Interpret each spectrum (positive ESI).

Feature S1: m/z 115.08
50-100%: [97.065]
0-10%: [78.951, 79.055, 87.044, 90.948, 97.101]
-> No annotation. RT 1.8 min.

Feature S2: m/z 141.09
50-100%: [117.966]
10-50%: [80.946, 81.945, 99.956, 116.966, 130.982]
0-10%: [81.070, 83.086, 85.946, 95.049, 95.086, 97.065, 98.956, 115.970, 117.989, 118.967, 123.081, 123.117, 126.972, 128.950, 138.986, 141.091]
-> By mass alone: 95.086 C7H11+, 81.070 C6H9+. RT 2.7 min.

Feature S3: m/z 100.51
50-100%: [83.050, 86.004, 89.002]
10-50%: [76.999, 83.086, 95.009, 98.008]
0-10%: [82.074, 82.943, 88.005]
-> No annotation. RT 2.6 min.

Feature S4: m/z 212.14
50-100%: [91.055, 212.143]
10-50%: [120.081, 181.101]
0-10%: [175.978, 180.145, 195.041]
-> By mass alone: 120.081 C8H10N+, 91.055 C7H7+. Possible markers: 91.055 (benzyl or tropylium). RT 3.5 min.

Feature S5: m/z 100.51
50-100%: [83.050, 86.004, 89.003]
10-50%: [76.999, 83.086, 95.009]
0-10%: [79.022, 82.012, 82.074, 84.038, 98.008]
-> No confident match or formula. RT 3.8 min.

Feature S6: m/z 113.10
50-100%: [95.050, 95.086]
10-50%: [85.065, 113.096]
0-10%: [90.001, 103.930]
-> Unassigned. RT 4.8 min.

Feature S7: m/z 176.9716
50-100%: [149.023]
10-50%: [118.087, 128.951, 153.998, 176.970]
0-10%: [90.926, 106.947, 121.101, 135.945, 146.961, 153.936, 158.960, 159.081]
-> Likely inorganic or metal-containing ion. Confidence 0.80. RT 3.8 min.

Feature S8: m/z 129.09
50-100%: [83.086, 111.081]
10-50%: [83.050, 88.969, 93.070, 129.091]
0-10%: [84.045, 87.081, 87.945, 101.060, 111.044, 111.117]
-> By mass alone: 111.081 C7H11O+, 101.060 C5H9O2+, 87.081 C5H11O+, 84.045 C4H6NO+, 83.086 C6H11+, 83.050 C5H7O+. RT 4.5 min.

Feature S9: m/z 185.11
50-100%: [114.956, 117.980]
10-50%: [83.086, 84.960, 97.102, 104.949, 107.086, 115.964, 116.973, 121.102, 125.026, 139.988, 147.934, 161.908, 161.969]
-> By mass alone: 121.102 C9H13+, 107.086 C8H11+, 97.102 C7H13+, 83.086 C6H11+. RT 3.5 min.

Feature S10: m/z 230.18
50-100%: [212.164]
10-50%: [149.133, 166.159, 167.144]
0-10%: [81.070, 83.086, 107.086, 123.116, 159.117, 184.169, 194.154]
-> No annotation. RT 4.3 min.

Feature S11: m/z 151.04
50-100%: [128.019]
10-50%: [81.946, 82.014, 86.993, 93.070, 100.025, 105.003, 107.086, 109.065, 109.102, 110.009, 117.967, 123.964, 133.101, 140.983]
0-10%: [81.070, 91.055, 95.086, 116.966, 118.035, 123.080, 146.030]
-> Unassigned. RT 1.7 min.

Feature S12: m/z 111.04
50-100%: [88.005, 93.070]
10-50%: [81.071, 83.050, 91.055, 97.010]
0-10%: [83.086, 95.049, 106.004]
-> Unknown. RT 2.2 min.

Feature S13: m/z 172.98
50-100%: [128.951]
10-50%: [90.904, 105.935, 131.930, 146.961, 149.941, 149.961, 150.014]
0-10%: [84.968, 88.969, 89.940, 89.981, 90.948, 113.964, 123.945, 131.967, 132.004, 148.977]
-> Likely inorganic or metal-containing ion. Confidence 0.80. RT 2.3 min.

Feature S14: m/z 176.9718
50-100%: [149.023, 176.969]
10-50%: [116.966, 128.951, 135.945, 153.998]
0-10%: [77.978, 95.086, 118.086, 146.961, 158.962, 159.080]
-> Likely inorganic or metal-containing ion. Confidence 0.80. RT 2.7 min.

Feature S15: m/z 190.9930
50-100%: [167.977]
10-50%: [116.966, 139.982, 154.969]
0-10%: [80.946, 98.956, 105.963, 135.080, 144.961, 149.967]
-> Likely inorganic or metal-containing ion. Confidence 0.80. RT 3.8 min.

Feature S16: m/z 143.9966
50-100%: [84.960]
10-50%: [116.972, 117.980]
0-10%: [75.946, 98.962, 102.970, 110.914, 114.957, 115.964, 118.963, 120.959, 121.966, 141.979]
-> Likely inorganic or metal-containing ion. Confidence 0.80. RT 2.5 min.

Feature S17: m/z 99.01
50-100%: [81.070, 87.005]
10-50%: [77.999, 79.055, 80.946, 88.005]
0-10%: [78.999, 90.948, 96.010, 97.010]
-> No confident match or formula. RT 3.3 min.

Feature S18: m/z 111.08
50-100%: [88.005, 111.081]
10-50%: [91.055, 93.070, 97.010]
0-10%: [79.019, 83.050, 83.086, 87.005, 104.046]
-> By mass alone: 93.070 C7H9+, 83.086 C6H11+, 83.050 C5H7O+. RT 4.2 min.

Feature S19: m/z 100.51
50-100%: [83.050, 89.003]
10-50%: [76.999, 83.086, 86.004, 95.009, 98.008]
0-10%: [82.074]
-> No confident match or formula. RT 1.6 min.

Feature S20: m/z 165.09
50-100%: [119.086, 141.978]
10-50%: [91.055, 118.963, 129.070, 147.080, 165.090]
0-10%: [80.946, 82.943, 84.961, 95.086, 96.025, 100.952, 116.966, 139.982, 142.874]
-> By mass alone: 119.086 C9H11+, 91.055 C7H7+. RT 4.2 min.

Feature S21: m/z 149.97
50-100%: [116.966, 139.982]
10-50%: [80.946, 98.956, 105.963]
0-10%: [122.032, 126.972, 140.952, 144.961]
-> Likely inorganic or metal-containing ion. Confidence 0.80. RT 3.9 min.

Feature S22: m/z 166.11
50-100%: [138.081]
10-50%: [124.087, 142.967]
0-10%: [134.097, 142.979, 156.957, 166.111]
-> By mass alone: 134.097 C9H12N+, 124.087 C6H10N3+. RT 4.5 min.

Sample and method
Mass spectrometer: Q Exactive
Preparation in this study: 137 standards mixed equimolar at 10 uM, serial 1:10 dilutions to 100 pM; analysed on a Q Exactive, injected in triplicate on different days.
Run details: material: mixture of 137 standard compounds; run type: standard; method: Q Exactive; dose: 100 pM
Study: 137 Standarts QE No Background
Keywords: Calibration Curve, 137 Standards
